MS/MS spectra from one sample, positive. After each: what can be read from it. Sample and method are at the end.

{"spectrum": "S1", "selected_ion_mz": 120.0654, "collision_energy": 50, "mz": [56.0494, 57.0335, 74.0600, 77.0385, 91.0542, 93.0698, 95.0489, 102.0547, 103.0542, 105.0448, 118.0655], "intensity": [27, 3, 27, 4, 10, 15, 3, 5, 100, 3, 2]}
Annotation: The ion is C4H10NO3+. Elutes at 13.4 min.

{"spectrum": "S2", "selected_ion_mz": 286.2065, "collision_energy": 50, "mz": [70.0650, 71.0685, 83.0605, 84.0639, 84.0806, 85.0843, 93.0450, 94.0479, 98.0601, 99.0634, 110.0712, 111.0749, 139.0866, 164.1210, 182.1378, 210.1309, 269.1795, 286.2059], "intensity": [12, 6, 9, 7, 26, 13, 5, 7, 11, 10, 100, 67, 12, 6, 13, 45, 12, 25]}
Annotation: Losses from the precursor: NH3 to 269.1795. By mass alone: 110.0712 C5H8N3+, 84.0806 C5H10N+, 83.0605 C4H7N2+, 70.0650 C4H8N+. Commonly read as 110.0712 (histidine immonium), 84.0806 (lysine or pipecolate immonium), though other structures fit. Elutes at 13.4 min.

{"spectrum": "S3", "selected_ion_mz": 439.2181, "z": "1+", "collision_energy": 50, "mz": [84.0810, 84.9726, 129.1024, 136.0751], "intensity": [100, 31, 43, 73], "annotation": ["C5H10N+", "", "C6H13N2O+", "C8H10NO+"]}
Annotation: Tentatively Tyr-Glu-Lys, NCCCCC(NC(=O)C(CCC(=O)O)NC(=O)C(N)Cc1ccc(O)cc1)C(=O)O or a related isomer (C20H30N4O7, [M+H]+). Estimated probability 0.52. Elutes at 13.4 min.
Chance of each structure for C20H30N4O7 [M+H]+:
Lys-Tyr-Glu, NCCCCC(N)C(=O)NC(Cc1ccc(O)cc1)C(=O)NC(CCC(=O)O)C(=O)O, p=13%
Tyr-Lys-Glu, NCCCCC(NC(=O)C(N)Cc1ccc(O)cc1)C(=O)NC(CCC(=O)O)C(=O)O, p=13%
Tyr-Glu-Lys, NCCCCC(NC(=O)C(CCC(=O)O)NC(=O)C(N)Cc1ccc(O)cc1)C(=O)O, p=3%
something else, p=71%

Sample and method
Sample origin: Escherichia coli
Instrument: Thermo Orbitrap Exploris 240
Material: culture supernatant
Time: 4 h
Dose: 4x MIC
Strain: clinical isolate
Project: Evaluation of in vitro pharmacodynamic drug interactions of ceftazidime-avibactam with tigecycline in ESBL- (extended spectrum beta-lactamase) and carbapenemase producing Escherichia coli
